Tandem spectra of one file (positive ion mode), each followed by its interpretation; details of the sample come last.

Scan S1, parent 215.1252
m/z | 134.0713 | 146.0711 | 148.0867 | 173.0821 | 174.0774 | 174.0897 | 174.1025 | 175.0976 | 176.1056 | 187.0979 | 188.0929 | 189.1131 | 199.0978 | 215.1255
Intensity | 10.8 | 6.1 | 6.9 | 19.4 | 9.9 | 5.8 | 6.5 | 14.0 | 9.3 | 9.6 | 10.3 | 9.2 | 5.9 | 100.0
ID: By mass alone: 148.0867 C8H10N3+, 134.0713 C7H8N3+. Retention time: 10.2 min.

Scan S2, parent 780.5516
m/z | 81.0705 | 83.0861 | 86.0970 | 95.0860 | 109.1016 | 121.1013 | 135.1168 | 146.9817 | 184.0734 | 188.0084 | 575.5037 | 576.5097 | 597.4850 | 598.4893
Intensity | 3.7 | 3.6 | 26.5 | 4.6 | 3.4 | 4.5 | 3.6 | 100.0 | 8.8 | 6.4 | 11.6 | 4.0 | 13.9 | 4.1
ann | - | - | C5H12N+ | C7H11+ | - | C9H13+ | - | C2H5NaO4P+ | - | C4H8NNaO4P+ | - | - | - | -
ID: C42H80NNaO8P+; most likely C42H80NO8P as [M+Na]+. No structure assigned. Likely class: Glycerophospholipids. (p = 0.84). Retention time: 10.2 min.

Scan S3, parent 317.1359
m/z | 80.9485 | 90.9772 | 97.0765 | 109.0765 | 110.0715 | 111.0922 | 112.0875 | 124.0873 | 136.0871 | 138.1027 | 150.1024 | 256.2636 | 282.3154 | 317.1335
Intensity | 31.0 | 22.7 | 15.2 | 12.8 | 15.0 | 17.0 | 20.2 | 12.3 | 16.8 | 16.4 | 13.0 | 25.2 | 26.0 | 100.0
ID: By mass alone: 150.1024 C8H12N3+, 138.1027 C7H12N3+, 136.0871 C7H10N3+, 124.0873 C6H10N3+, 112.0875 C5H10N3+, 111.0922 C6H11N2+, 110.0715 C5H8N3+, 109.0765 C6H9N2+, 97.0765 C5H9N2+. Commonly read as 110.0715 (histidine immonium), though other structures fit. Retention time: 10.2 min.

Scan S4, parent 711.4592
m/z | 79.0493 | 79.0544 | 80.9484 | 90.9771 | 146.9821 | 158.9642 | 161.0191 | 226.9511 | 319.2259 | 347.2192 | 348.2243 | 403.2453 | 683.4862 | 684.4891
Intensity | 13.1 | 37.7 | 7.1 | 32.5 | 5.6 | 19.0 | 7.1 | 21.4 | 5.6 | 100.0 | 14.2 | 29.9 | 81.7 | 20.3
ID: Tentative composition C41H68KO7+. This ion alone may not settle the call. Retention time: 10.2 min.

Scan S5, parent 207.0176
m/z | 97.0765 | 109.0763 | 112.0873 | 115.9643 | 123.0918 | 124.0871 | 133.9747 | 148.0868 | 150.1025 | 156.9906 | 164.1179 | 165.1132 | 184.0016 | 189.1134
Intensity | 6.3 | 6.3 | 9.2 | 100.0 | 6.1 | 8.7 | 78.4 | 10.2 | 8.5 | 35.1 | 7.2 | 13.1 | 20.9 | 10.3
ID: No confident match or formula. Retention time: 10.2 min.

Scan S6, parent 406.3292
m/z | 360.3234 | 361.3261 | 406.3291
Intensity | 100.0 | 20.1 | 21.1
ann | C22H43NNaO+ (CH2O2 lost) | - | C23H45NNaO3+ precursor
ID: Tentative composition C23H45NNaO3+. (p = 0.52). Retention time: 10.3 min.
Ranked candidates for C23H45NO3 [M+Na]+: Serinolamide A, CCCCCCCCCCCCCC=CCCC(=O)N(C)C(CO)COC, p=0.26; other, p=0.74

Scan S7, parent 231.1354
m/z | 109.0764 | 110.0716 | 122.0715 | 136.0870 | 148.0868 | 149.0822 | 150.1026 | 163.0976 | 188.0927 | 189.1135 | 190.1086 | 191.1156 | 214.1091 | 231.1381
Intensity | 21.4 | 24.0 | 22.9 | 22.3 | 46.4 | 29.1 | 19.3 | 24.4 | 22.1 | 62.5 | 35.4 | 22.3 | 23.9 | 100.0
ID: Mass differences fit NH3 to 214.1091. Candidate ion formulas, none certain: C11H15N6+, score 0.70. Assuming C11H15N6+: fragment formulas: 214.1091 C11H12N5+, 190.1086 C9H12N5+, 189.1135 C10H13N4+, 188.0927 C9H10N5+, 163.0976 C8H11N4+, 150.1026 C8H12N3+, 149.0822 C7H9N4+, 148.0868 C8H10N3+, 136.0870 C7H10N3+, 122.0715 C6H8N3+, 110.0716 C5H8N3+, 109.0764 C6H9N2+. Retention time: 10.3 min.

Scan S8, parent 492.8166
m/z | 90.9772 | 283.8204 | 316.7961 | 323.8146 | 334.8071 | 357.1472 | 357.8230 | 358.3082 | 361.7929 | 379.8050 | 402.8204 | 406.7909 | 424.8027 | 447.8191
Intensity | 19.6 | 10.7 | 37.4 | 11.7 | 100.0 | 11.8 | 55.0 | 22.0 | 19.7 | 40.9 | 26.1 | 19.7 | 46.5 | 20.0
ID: Reads as inorganic or metal-containing ion. (p = 0.80). Retention time: 10.3 min.

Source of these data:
Sample origin: Mus musculus
Acquired on: Q Exactive Plus
Study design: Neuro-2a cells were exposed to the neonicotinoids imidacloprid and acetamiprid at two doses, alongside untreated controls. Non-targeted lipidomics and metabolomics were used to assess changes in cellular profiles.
Strain: Neuro-2a
Treatment: untreated control
Dose: 0
Material: cells
Data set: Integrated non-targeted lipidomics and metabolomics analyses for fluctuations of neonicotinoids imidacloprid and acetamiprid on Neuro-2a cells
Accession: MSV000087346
